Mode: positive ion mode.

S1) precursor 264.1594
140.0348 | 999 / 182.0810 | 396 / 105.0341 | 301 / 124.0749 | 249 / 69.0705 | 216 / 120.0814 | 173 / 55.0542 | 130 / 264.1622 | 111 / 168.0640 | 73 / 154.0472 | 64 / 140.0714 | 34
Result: Tentative composition C15H22NO3+. This scan alone may not settle the call. (p = 0.87). RT = 422 s.
Peak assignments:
  182.0810 C9H12NO3+ (C6H10 lost)
  140.0348 C6H6NO3+
  124.0749 C7H10NO+
  120.0814 C8H10N+
  105.0341 C7H5O+
  69.0705 C5H9+
  55.0542 C4H7+

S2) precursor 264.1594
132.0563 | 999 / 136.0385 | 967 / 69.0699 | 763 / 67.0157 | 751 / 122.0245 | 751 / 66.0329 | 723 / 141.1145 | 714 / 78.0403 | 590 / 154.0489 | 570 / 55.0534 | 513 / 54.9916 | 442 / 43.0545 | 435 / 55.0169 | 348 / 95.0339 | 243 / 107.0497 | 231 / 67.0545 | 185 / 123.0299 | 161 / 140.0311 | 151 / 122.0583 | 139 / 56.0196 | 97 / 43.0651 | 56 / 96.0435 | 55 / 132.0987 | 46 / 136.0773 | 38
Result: Tentative composition C15H22NO3+. (p = 0.89). RT = 422 s.
Peak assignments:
  154.0489 C7H8NO3+
  136.0385 C7H6NO2+
  132.0563 C9H8O+•
  107.0497 C7H7O+
  96.0435 C5H6NO+
  69.0699 C5H9+
  67.0545 C5H7+
  66.0329 C4H4N+
  55.0534 C4H7+
  55.0169 C3H3O+
  43.0545 C3H7+

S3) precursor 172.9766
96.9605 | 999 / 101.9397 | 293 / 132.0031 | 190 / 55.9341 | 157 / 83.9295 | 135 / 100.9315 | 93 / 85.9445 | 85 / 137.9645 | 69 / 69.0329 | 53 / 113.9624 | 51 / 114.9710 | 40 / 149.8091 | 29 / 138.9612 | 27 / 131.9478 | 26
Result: Likely inorganic or metal-containing ion. (p = 0.80). RT = 423 s

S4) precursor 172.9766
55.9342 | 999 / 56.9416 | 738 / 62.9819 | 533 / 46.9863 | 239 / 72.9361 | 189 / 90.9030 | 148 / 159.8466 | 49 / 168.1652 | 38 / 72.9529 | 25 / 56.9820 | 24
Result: Likely inorganic or metal-containing ion. (p = 0.80). RT = 423 s

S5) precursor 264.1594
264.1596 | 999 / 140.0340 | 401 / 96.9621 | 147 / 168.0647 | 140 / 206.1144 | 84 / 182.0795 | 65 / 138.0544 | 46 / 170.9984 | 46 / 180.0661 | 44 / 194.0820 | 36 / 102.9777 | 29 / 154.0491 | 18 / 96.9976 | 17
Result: Tentative composition C15H22NO3+. This scan alone may not settle the call. (p = 0.87). RT = 424 s.
Peak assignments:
  264.1596 C15H22NO3+ (precursor)
  180.0661 C9H10NO3+ (C6H12 lost)
  168.0647 C8H10NO3+ (C7H12 lost)
  154.0491 C7H8NO3+
  140.0340 C6H6NO3+
  138.0544 C7H8NO2+

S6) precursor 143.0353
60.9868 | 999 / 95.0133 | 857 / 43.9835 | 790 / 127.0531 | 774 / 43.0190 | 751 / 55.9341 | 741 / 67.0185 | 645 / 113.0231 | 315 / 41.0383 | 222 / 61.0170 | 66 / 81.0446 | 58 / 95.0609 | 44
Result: Fragments with one fitting formula: 113.0231 C5H5O3+, 81.0446 C4H5N2+, 41.0383 C3H5+. Formula: undetermined. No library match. RT = 425 s

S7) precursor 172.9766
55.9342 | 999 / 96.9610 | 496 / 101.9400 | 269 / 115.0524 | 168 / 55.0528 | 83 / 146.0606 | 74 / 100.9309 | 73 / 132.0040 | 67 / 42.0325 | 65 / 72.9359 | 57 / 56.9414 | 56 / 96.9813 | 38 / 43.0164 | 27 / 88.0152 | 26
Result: Likely inorganic or metal-containing ion. (p = 0.80). RT = 425 s

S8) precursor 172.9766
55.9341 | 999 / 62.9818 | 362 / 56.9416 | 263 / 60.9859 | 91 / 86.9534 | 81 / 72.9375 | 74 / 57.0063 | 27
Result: Likely inorganic or metal-containing ion. (p = 0.80). RT = 426 s

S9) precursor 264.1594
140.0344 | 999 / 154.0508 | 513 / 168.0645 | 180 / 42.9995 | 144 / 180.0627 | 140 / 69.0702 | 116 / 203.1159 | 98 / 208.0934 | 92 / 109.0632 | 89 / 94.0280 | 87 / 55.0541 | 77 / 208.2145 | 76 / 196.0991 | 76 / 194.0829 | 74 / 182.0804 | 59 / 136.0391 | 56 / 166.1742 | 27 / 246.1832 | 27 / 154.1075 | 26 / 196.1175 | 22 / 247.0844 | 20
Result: Tentative composition C15H22NO3+. This scan alone may not settle the call. (p = 0.87). RT = 426 s.
Peak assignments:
  182.0804 C9H12NO3+ (C6H10 lost)
  168.0645 C8H10NO3+ (C7H12 lost)
  140.0344 C6H6NO3+
  136.0391 C7H6NO2+
  94.0280 C5H4NO+
  69.0702 C5H9+
  55.0541 C4H7+

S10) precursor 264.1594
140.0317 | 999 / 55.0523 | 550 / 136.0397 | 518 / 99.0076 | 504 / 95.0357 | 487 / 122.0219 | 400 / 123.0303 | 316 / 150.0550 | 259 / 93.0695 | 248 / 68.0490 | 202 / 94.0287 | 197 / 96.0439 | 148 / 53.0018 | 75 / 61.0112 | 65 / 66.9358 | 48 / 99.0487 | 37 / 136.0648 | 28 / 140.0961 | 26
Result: Tentative composition C15H22NO3+. This scan alone may not settle the call. (p = 0.87). RT = 426 s.
Peak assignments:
  150.0550 C8H8NO2+
  136.0397 C7H6NO2+
  123.0303 C6H5NO2+•
  99.0076 C4H3O3+
  96.0439 C5H6NO+
  95.0357 C5H5NO+•
  94.0287 C5H4NO+
  93.0695 C7H9+
  68.0490 C4H6N+
  53.0018 C3HO+

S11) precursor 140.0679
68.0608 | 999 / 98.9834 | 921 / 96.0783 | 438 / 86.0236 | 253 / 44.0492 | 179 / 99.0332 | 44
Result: Tentative composition C5H11NNaO2+. This scan alone may not settle the call. RT = 427 s

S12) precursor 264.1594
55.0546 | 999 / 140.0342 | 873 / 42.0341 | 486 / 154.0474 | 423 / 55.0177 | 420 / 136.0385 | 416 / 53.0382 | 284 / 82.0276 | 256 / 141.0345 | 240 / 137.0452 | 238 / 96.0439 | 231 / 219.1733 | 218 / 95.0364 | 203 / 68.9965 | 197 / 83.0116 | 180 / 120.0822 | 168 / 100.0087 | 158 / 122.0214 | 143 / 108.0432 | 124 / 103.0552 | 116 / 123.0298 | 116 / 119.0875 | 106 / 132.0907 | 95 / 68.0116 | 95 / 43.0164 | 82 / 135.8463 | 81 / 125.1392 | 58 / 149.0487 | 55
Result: C15H22NO3+; most likely C15H21NO3 as [M+H]+. No structure assigned. (p = 0.80). RT = 434 s.
Possible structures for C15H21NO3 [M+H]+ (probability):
  Pyridoxatin, C=CC1CC(C)CC(C)C1c1c(O)ccn(O)c1=O 0.38
  other 0.62
Peak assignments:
  140.0342 C6H6NO3+
  136.0385 C7H6NO2+
  108.0432 C6H6NO+
  96.0439 C5H6NO+
  95.0364 C5H5NO+•
  83.0116 C4H3O2+
  82.0276 C4H4NO+
  68.9965 C3HO2+
  55.0546 C4H7+
  55.0177 C3H3O+
  53.0382 C4H5+
  42.0341 C2H4N+

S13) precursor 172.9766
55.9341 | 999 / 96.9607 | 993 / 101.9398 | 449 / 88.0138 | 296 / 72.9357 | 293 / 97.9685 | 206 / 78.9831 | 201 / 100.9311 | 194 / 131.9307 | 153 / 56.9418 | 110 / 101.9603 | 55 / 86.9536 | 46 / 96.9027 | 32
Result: Likely inorganic or metal-containing ion. (p = 0.80). RT = 434 s

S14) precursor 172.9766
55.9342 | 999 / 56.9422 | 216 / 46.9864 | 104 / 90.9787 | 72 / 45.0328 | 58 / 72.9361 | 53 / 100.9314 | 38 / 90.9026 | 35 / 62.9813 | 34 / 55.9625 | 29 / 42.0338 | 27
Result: Likely inorganic or metal-containing ion. (p = 0.80). RT = 434 s

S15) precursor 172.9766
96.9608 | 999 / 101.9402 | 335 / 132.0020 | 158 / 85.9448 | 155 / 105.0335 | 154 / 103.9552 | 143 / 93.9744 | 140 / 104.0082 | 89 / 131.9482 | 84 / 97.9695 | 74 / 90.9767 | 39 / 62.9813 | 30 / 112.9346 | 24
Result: Likely inorganic or metal-containing ion. (p = 0.80). RT = 437 s

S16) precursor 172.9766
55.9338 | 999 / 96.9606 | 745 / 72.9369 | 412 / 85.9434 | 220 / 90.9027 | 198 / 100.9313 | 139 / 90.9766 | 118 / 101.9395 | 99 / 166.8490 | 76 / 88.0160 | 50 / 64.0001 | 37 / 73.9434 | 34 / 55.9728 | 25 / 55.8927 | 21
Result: Likely inorganic or metal-containing ion. (p = 0.80). RT = 437 s

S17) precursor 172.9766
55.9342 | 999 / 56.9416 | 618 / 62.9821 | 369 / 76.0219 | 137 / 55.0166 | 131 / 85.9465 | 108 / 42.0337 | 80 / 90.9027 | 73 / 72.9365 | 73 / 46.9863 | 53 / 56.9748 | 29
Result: Likely inorganic or metal-containing ion. (p = 0.80). RT = 437 s

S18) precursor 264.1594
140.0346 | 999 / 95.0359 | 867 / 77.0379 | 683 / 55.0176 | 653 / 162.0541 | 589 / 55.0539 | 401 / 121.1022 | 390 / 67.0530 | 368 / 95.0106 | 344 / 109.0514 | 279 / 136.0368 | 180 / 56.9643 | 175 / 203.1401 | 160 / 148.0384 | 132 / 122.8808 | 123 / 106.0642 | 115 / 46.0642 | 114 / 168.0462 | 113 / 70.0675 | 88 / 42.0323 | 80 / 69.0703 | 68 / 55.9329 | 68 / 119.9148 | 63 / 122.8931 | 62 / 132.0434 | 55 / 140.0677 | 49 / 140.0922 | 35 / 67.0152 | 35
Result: C15H22NO3+; most likely C15H21NO3 as [M+H]+. No structure assigned. (p = 0.79). RT = 440 s.
Possible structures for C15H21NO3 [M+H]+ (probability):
  Pyridoxatin, C=CC1CC(C)CC(C)C1c1c(O)ccn(O)c1=O 0.38
  other 0.62
Peak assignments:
  162.0541 C9H8NO2+
  148.0384 C8H6NO2+
  140.0346 C6H6NO3+
  132.0434 C8H6NO+
  109.0514 C6H7NO+•
  106.0642 C7H8N+
  95.0359 C5H5NO+•
  77.0379 C6H5+
  69.0703 C5H9+
  55.0539 C4H7+
  55.0176 C3H3O+
  46.0642 C2H8N+

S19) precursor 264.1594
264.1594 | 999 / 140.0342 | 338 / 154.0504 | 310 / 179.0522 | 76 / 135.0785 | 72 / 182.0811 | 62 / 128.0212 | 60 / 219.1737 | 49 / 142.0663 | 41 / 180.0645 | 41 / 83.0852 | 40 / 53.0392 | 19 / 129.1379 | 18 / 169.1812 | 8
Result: [M+H]+ of C15H21NO3; best candidate, uncertain: Pyridoxatin, C=CC1CC(C)CC(C)C1c1c(O)ccn(O)c1=O. Class: Pyridines and derivatives. (p = 0.56). RT = 441 s.
Possible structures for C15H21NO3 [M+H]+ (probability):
  Pyridoxatin, C=CC1CC(C)CC(C)C1c1c(O)ccn(O)c1=O 0.56
  CC1CCC2C(C1)c1c(ccn(O)c1=O)OC2(C)C 0.07
  C=C(C)C1CCC(C)CC1c1c(O)ccn(O)c1=O 0.05
  other 0.32
Peak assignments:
  264.1594 C15H22NO3+ (precursor)
  182.0811 C9H12NO3+ (C6H10 lost)
  180.0645 C9H10NO3+ (C6H12 lost)
  154.0504 C7H8NO3+
  140.0342 C6H6NO3+
  83.0852 C6H11+
  53.0392 C4H5+

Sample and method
Organism or sample type: Aspergillus section Flavi
Acquired on: Agilent Quadrupole Time-of-Flight LC/MS
Extract: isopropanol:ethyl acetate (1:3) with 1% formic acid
Time: 7 days
Medium: Czapek yeast agar (CYA)
Material: agar culture plugs
Study: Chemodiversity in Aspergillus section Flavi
